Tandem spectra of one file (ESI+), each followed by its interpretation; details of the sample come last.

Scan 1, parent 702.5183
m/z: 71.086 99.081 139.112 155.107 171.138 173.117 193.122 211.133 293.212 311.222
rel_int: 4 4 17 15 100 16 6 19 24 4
annotation: [C5H11+] [C6H11O+] [C9H15O+] [C9H15O2+] [C10H19O2+] [C9H17O3+] [C12H17O2+] [C12H19O3+] [C18H29O3+] [C18H31O4+]
Annotation: Tentative composition C38H72NO10+. This ion alone may not settle the call. Retention 655 s.

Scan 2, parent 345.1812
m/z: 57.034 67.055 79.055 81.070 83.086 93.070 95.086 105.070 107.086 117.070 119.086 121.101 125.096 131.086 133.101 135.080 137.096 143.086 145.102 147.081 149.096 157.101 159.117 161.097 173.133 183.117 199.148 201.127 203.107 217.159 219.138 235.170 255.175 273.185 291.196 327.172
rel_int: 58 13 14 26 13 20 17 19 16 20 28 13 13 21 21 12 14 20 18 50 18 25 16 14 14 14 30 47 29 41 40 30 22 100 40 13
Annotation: Fragments with one fitting formula: 173.133 C13H17+, 159.117 C12H15+, 157.101 C12H13+, 149.096 C10H13O+, 145.102 C11H13+, 143.086 C11H11+, 137.096 C9H13O+, 135.080 C9H11O+, 133.101 C10H13+, 131.086 C10H11+, 125.096 C8H13O+, 121.101 C9H13+, 119.086 C9H11+, 117.070 C9H9+, 107.086 C8H11+, 105.070 C8H9+, 95.086 C7H11+, 93.070 C7H9+, 83.086 C6H11+, 81.070 C6H9+, 79.055 C6H7+, 67.055 C5H7+, 57.034 C3H5O+. No formula scored well. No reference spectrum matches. Retention 661 s.

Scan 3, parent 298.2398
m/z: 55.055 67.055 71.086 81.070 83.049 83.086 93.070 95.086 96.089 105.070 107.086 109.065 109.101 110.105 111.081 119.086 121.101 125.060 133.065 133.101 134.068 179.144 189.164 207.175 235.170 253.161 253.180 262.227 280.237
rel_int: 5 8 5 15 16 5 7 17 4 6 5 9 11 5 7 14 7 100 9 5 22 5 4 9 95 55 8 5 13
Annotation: Fragments with one fitting formula: 125.060 C7H9O2+, 111.081 C7H11O+, 109.065 C7H9O+, 95.086 C7H11+, 93.070 C7H9+, 83.049 C5H7O+, 81.070 C6H9+, 67.055 C5H7+, 55.055 C4H7+. No formula scored well. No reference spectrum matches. Retention 662 s.

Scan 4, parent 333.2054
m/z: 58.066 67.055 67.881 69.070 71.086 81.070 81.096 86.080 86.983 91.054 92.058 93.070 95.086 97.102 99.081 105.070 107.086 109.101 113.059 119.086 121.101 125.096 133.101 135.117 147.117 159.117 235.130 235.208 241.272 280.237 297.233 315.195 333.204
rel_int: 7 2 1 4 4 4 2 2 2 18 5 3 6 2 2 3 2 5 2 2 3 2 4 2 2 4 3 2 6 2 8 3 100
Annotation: Mass differences fit H2O to 315.195. Fragments with one fitting formula: 159.117 C12H15+, 147.117 C11H15+, 135.117 C10H15+, 133.101 C10H13+, 125.096 C8H13O+, 121.101 C9H13+, 119.086 C9H11+, 109.101 C8H13+, 107.086 C8H11+, 105.070 C8H9+, 99.081 C6H11O+, 97.102 C7H13+, 95.086 C7H11+, 93.070 C7H9+, 91.054 C7H7+, 81.070 C6H9+, 71.086 C5H11+, 69.070 C5H9+, 67.055 C5H7+, 58.066 C3H8N+. Possible markers: 91.054 (benzyl or tropylium). No formula scored well. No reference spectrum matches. Retention 663 s.

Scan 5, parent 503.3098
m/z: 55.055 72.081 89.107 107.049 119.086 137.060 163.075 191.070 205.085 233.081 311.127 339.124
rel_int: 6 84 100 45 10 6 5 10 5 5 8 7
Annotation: Fragments with one fitting formula: 119.086 C9H11+, 107.049 C7H7O+, 89.107 C4H13N2+, 72.081 C4H10N+, 55.055 C4H7+. Formula candidates: C21H48N2O9P+ (82% of fragment height). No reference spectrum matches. Retention 670 s.

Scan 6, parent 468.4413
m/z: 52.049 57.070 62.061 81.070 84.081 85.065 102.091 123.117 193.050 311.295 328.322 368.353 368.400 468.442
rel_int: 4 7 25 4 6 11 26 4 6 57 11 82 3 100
annotation: - [C4H9+] [C2H8NO+] [C6H9+] [C5H10N+] [C5H9O+] [C5H12NO+] [C9H15+] - [C20H39O2+] [C20H42NO2+] [C23H46NO2+] - [precursor]
Annotation: [M+H]+ of C29H57NO3; probably CCCCCCCCCCCCCCCCCC(=O)OCCN1C(C)(C)CC(O)CC1(C)C or a near isomer. Likely class: Fatty Acyls. Retention 682 s.
Ranked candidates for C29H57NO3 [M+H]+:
  CCCCCCCCCCCCCCCCCC(=O)OCCN1C(C)(C)CC(O)CC1(C)C 71%
  something else 29%

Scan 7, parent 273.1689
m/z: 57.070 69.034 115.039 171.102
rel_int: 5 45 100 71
annotation: [C4H9+] [C4H5O+] [C5H7O3+] [C9H15O3+]
Annotation: [M+H]+ of C14H24O5; best candidate, uncertain: dibutyl oxolane-2,5-dicarboxylate, CCCCOC(=O)C1CCC(C(=O)OCCCC)O1. Retention 685 s.
Ranked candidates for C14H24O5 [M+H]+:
  dibutyl oxolane-2,5-dicarboxylate, CCCCOC(=O)C1CCC(C(=O)OCCCC)O1 55%
  bis(2-methylpropyl) oxolane-2,5-dicarboxylate, CC(C)COC(=O)C1CCC(C(=O)OCC(C)C)O1 6%
  something else 39%

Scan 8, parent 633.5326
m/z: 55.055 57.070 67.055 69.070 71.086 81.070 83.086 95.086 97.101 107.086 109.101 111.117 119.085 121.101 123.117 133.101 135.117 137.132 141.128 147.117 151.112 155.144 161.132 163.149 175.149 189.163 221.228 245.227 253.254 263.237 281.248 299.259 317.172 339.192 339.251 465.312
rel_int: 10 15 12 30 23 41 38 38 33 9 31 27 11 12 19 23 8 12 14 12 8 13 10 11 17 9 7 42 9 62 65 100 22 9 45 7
annotation: [C4H7+] [C4H9+] [C5H7+] [C5H9+] [C5H11+] [C6H9+] [C6H11+] [C7H11+] [C7H13+] [C8H11+] [C8H13+] [C8H15+] [C9H11+] [C9H13+] [C9H15+] [C10H13+] [C10H15+] [C10H17+] [C9H17O+] [C11H15+] [C10H15O+] [C10H19O+] [C12H17+] [C12H19+] [C13H19+] [C14H21+] - [C18H29+] - [C18H31O+] [C18H33O2+] [C18H35O3+] - - - -
Annotation: Tentative composition C36H73O8+. Retention 689 s.

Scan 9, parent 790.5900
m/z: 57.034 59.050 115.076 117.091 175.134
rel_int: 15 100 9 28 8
annotation: [C3H5O+] [C3H7O+] [C6H11O2+] [C6H13O2+] [C9H19O3+]
Annotation: Likely CC(O)COC(C)COC(C)COC(C)COC(C)COC(C)COC(C)COC(C)COC(C)COC(C)COC(C)COC(C)COC(C)CO (C39H80O14, [M+NH4]+). Likely class: Organooxygen compounds. Retention 690 s.
Ranked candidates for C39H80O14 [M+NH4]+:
  CC(O)COC(C)COC(C)COC(C)COC(C)COC(C)COC(C)COC(C)COC(C)COC(C)COC(C)COC(C)COC(C)CO 77%
  something else 23%

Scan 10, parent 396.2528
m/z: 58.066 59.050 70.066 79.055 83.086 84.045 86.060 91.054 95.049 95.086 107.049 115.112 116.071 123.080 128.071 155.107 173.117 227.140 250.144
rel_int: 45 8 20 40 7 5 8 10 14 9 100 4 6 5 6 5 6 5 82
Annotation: Fragments with one fitting formula: 173.117 C9H17O3+, 128.071 C6H10NO2+, 116.071 C5H10NO2+, 107.049 C7H7O+, 95.086 C7H11+, 95.049 C6H7O+, 91.054 C7H7+, 86.060 C4H8NO+, 83.086 C6H11+, 79.055 C6H7+, 70.066 C4H8N+, 59.050 C3H7O+, 58.066 C3H8N+. Possible markers: 70.066 (proline immonium). Formula candidates: C25H34NO3+ (94% of fragment height). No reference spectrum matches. Retention 692 s.

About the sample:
Organism: Bacteroides thetaiotaomicron
Mass spectrometer: Q Exactive
Study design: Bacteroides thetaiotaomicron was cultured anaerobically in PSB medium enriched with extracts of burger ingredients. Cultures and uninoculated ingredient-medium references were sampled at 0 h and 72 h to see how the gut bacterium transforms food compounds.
Strain: VPI-5482
Treatment: Pickles extract
Extract: C18 SPE, methanol-water (1:1)
Time: 0 h
Method: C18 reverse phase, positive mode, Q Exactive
Medium: PSB
Project: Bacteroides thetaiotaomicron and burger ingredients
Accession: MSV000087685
